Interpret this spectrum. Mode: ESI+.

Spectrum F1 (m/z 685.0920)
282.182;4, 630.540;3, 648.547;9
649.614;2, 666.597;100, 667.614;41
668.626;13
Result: Reads as inorganic or metal-containing ion. Retention time: 17.1 min.

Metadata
Species: Fungi
MS platform: amaZon X
Preparation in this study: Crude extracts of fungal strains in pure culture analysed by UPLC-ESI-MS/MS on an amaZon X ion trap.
Setting: root endosphere isolate
Material: crude extract of pure fungal culture
Method: UPLC-ESI-MS/MS, amaZon X
Data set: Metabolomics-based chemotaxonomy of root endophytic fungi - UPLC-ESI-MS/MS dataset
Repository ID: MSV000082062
